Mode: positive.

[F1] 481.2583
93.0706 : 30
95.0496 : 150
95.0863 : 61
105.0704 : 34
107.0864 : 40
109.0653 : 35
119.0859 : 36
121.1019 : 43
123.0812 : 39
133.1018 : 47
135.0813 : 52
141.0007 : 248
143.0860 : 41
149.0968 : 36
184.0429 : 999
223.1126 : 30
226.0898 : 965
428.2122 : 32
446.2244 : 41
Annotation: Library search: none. Formula: undetermined. Low-mass fragments fit 135.0813 C9H11O+, 95.0863 C7H11+, 95.0496 C6H7O+. RT = 507 s

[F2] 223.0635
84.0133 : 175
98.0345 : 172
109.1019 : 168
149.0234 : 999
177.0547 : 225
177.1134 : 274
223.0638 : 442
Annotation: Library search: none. Formula: undetermined. RT = 687 s

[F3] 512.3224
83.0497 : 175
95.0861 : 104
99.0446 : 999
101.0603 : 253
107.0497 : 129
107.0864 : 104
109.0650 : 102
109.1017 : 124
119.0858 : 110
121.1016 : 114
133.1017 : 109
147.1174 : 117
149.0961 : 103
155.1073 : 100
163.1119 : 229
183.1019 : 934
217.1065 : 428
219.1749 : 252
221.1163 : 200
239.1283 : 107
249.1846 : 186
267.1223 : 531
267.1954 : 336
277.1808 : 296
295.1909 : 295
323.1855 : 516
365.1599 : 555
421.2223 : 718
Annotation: Tentative composition C27H46NO8+. (p = 0.73). RT = 592 s.
Annotated peaks: 83.0497 C5H7O+ | 95.0861 C7H11+ | 99.0446 C5H7O2+ | 101.0603 C5H9O2+ | 107.0497 C7H7O+ | 107.0864 C8H11+ | 109.0650 C7H9O+ | 109.1017 C8H13+ | 119.0858 C9H11+ | 121.1016 C9H13+ | 133.1017 C10H13+ | 147.1174 C11H15+ | 149.0961 C10H13O+ | 155.1073 C9H15O2+ | 163.1119 C11H15O+ | 183.1019 C10H15O3+ | 219.1749 C15H23O+ | 239.1283 C13H19O4+ | 277.1808 C17H25O3+ | 295.1909 C17H27O4+ | 323.1855 C18H27O5+

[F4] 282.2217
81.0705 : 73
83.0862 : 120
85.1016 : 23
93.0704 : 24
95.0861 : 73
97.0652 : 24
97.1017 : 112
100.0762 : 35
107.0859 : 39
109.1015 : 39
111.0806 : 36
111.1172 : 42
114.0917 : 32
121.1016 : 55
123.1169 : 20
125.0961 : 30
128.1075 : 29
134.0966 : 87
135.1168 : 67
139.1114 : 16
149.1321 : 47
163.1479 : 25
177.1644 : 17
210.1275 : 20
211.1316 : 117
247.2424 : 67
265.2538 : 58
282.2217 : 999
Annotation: Tentative composition C20H28N+. (p = 0.59). RT = 671 s.
Annotated peaks: 81.0705 C6H9+ | 83.0862 C6H11+ | 85.1016 C6H13+ | 93.0704 C7H9+ | 95.0861 C7H11+ | 97.1017 C7H13+ | 107.0859 C8H11+ | 109.1015 C8H13+ | 111.1172 C8H15+ | 121.1016 C9H13+ | 123.1169 C9H15+ | 134.0966 C9H12N+ | 135.1168 C10H15+ | 149.1321 C11H17+ | 163.1479 C12H19+ | 177.1644 C13H21+ | 282.2217 precursor

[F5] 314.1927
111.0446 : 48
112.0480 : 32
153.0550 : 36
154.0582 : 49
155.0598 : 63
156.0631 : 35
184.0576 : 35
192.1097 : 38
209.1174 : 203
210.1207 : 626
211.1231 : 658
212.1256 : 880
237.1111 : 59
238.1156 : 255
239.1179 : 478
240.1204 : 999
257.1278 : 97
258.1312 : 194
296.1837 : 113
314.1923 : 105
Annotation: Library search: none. Formula: undetermined. Losses from the precursor: H2O to 296.1837, C4H8 to 258.1312. RT = 554 s

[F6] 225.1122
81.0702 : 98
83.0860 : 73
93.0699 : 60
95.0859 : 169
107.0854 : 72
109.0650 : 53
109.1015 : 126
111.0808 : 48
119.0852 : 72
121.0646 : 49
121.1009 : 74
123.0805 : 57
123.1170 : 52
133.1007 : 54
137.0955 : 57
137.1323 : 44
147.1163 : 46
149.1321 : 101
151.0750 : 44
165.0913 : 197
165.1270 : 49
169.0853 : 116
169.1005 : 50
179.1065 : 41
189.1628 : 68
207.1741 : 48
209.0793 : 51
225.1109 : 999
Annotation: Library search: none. Candidate ion formulas, none certain: C12H17O4+ (54% of fragment height). The first would be C12H16O4 as [M+H]+. If C12H17O4+: fragments: 179.1065 C11H15O2+, 165.0913 C10H13O2+, 151.0750 C9H11O2+, 137.1323 C10H17+, 123.1170 C9H15+, 123.0805 C8H11O+, 121.1009 C9H13+, 121.0646 C8H9O+, 119.0852 C9H11+, 111.0808 C7H11O+, 109.1015 C8H13+, 109.0650 C7H9O+, 107.0854 C8H11+, 95.0859 C7H11+, 93.0699 C7H9+, 83.0860 C6H11+, 81.0702 C6H9+. Losses from the precursor: CH2O2 to 179.1065, C2H4O2 to 165.0913, C5H8O4 to 93.0699. RT = 593 s

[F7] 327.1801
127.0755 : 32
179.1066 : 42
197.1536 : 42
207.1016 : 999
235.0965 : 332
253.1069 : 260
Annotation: Likely formula C17H26O6 ([M+H]+, ion C17H27O6+). (p = 0.87). RT = 528 s.
Annotated peaks: 179.1066 C11H15O2+ | 197.1536 C12H21O2+ | 207.1016 C12H15O3+

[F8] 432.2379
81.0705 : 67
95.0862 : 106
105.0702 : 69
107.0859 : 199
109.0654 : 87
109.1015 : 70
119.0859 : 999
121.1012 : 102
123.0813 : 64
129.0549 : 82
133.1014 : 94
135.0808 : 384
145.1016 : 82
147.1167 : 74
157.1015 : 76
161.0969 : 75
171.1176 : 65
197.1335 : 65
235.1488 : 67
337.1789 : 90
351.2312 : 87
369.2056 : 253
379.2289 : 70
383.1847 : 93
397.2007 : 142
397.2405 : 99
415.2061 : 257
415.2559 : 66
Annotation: Likely Eplerenone, COC(=O)C1C=C2CC(=O)CCC2(C)C23OC2CC2(C)C(CCC24CCC(=O)O4)C13 (C24H30O6, [M+NH4]+). (p = 0.75). RT = 581 s.
Ranked candidates for C24H30O6 [M+NH4]+: Eplerenone, COC(=O)C1C=C2CC(=O)CCC2(C)C23OC2CC2(C)C(CCC24CCC(=O)O4)C13 (75%) | CC1=C2CC(=O)OC(C)(C)C2=CCC2(C)C3=C(COC3=O)C(C)(C(=O)C(C)O)CC12 (3%) | not listed (22%)
Annotated peaks: 81.0705 C6H9+ | 95.0862 C7H11+ | 105.0702 C8H9+ | 107.0859 C8H11+ | 109.0654 C7H9O+ | 109.1015 C8H13+ | 119.0859 C9H11+ | 121.1012 C9H13+ | 123.0813 C8H11O+ | 129.0549 C6H9O3+ | 133.1014 C10H13+ | 135.0808 C9H11O+ | 145.1016 C11H13+ | 147.1167 C11H15+ | 157.1015 C12H13+ | 161.0969 C11H13O+ | 171.1176 C13H15+ | 197.1335 C15H17+ | 235.1488 C18H19+

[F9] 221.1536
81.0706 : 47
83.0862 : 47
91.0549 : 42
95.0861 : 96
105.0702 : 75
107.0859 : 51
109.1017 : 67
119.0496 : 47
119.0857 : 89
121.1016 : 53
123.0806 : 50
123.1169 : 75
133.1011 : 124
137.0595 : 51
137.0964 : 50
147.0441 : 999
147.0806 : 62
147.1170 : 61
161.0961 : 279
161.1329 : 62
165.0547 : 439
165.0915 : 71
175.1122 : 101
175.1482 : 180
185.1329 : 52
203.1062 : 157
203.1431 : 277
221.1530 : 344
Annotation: The ion is C14H21O2+. Much of the strong signal is not assigned to this ion. RT = 601 s

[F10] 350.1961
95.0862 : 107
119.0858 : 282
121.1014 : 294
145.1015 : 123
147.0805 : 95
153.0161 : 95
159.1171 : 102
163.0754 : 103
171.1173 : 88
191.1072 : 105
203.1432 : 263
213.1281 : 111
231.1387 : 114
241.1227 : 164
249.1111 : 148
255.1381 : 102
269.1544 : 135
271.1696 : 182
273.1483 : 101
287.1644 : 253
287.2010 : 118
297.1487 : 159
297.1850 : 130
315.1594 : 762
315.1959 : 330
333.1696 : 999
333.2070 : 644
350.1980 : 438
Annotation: Likely formula C19H24O5 ([M+NH4]+, ion C19H28NO5+). (p = 0.98). RT = 529 s.
Annotated peaks: 95.0862 C7H11+ | 119.0858 C9H11+ | 121.1014 C9H13+ | 145.1015 C11H13+ | 147.0805 C10H11O+ | 159.1171 C12H15+ | 163.0754 C10H11O2+ | 171.1173 C13H15+ | 191.1072 C12H15O2+ | 203.1432 C14H19O+ | 213.1281 C15H17O+ | 231.1387 C15H19O2+ | 241.1227 C16H17O2+ | 255.1381 C17H19O2+ | 269.1544 C18H21O2+ | 271.1696 C18H23O2+ | 287.1644 C18H23O3+ | 297.1487 C19H21O3+ | 315.1594 C19H23O4+ | 350.1980 precursor

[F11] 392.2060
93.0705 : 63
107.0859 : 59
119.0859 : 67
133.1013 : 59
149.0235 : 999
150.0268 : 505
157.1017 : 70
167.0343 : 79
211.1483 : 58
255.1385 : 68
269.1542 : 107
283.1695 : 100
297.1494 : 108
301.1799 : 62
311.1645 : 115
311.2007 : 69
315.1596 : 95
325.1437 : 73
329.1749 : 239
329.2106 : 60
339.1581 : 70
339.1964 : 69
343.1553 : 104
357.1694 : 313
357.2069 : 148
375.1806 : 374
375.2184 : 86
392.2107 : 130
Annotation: Likely formula C21H26O6 ([M+NH4]+, ion C21H30NO6+). (p = 0.88). RT = 504 s.
Annotated peaks: 93.0705 C7H9+ | 107.0859 C8H11+ | 119.0859 C9H11+ | 133.1013 C10H13+ | 149.0235 C8H5O3+ | 157.1017 C12H13+ | 167.0343 C8H7O4+ | 211.1483 C16H19+ | 255.1385 C17H19O2+ | 269.1542 C18H21O2+ | 283.1695 C19H23O2+ | 297.1494 C19H21O3+ | 301.1799 C19H25O3+ | 311.1645 C20H23O3+ | 315.1596 C19H23O4+ | 325.1437 C20H21O4+ | 329.1749 C20H25O4+ | 343.1553 C20H23O5+ | 375.1806 C21H27O6+ | 392.2107 precursor

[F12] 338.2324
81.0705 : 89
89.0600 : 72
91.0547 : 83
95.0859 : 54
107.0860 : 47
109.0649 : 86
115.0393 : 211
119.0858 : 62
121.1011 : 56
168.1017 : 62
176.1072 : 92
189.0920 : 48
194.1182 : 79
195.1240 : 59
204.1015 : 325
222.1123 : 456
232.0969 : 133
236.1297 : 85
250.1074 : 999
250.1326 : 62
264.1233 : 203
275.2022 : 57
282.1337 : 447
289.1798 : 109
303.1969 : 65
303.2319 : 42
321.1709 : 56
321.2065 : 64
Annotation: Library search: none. Formula: undetermined. Low-mass fragments fit 121.1011 C9H13+, 119.0858 C9H11+, 115.0393 C5H7O3+, 109.0649 C7H9O+, 95.0859 C7H11+, 91.0547 C7H7+, 89.0600 C4H9O2+, 81.0705 C6H9+. RT = 604 s

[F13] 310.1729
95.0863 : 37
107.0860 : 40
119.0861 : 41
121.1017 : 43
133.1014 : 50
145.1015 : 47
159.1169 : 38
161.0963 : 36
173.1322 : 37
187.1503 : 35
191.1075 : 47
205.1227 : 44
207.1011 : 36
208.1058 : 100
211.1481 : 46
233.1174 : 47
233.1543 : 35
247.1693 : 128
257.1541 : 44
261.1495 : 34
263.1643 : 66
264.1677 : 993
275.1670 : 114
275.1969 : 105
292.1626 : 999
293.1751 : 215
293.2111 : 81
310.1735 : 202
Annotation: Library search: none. Formula: undetermined. Losses from the precursor: H2O to 292.1626, CH2O2 to 264.1677. RT = 559 s

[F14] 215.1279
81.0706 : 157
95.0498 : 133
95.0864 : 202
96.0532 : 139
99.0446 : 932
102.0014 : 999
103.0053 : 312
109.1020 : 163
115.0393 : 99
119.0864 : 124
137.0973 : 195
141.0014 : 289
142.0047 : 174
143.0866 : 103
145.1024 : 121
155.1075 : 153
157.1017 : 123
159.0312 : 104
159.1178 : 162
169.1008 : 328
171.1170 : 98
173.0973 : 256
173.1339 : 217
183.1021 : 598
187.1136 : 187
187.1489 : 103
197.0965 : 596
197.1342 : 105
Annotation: Tentative composition C11H19O4+. The call may need more than this one scan. RT = 574 s

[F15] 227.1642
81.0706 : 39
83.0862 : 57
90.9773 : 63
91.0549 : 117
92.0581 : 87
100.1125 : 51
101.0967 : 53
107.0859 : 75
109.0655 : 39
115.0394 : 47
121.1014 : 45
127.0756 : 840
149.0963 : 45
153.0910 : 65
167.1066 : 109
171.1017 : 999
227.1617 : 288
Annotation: Likely formula C13H22O3 ([M+H]+, ion C13H23O3+). (p = 0.84). RT = 538 s.
Annotated peaks: 83.0862 C6H11+ | 91.0549 C7H7+ | 101.0967 C6H13O+ | 107.0859 C8H11+ | 115.0394 C5H7O3+ | 121.1014 C9H13+ | 127.0756 C7H11O2+ | 149.0963 C10H13O+ | 153.0910 C9H13O2+ | 167.1066 C10H15O2+ | 171.1017 C9H15O3+

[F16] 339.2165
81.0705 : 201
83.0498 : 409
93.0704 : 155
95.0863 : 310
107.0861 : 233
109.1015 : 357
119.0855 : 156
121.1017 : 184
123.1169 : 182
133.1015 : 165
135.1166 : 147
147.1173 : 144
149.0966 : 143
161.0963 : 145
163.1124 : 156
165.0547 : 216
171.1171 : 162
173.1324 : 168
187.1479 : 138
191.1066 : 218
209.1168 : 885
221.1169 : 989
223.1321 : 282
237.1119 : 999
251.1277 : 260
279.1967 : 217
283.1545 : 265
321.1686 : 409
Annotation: Likely formula C19H30O5 ([M+H]+, ion C19H31O5+). (p = 0.93). RT = 620 s.
Annotated peaks: 81.0705 C6H9+ | 83.0498 C5H7O+ | 93.0704 C7H9+ | 95.0863 C7H11+ | 107.0861 C8H11+ | 109.1015 C8H13+ | 119.0855 C9H11+ | 121.1017 C9H13+ | 123.1169 C9H15+ | 133.1015 C10H13+ | 135.1166 C10H15+ | 147.1173 C11H15+ | 149.0966 C10H13O+ | 161.0963 C11H13O+ | 163.1124 C11H15O+ | 165.0547 C9H9O3+ | 171.1171 C13H15+ | 173.1324 C13H17+ | 187.1479 C14H19+ | 191.1066 C12H15O2+ | 279.1967 C17H27O3+ | 283.1545 C15H23O5+

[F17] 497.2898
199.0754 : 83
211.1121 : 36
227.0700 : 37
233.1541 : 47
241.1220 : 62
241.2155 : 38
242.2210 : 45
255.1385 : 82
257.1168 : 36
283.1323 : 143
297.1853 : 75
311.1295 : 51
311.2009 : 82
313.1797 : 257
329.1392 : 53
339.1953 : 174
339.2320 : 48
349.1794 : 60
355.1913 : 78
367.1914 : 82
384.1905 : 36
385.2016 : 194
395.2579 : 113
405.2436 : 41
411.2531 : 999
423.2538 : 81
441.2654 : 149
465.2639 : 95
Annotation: Tentative composition C30H41O6+. (p = 0.81). RT = 649 s.
Annotated peaks: 199.0754 C13H11O2+ | 233.1541 C15H21O2+ | 255.1385 C17H19O2+ | 297.1853 C20H25O2+ | 311.1295 C19H19O4+ | 311.2009 C21H27O2+ | 329.1392 C19H21O5+ | 339.2320 C23H31O2+ | 355.1913 C22H27O4+ | 367.1914 C23H27O4+ | 385.2016 C23H29O5+ | 405.2436 C27H33O3+ | 411.2531 C26H35O4+ | 423.2538 C27H35O4+ | 441.2654 C27H37O5+ | 465.2639 C29H37O5+

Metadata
Source given for the study: environmental samples
Mass spectrometer: Q Exactive
Study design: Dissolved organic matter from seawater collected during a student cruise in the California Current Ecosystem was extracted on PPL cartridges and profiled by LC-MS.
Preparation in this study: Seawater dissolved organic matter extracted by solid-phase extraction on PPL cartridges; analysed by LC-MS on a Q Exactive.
Extract: solid-phase extraction, PPL cartridge
Material: seawater dissolved organic matter
Setting: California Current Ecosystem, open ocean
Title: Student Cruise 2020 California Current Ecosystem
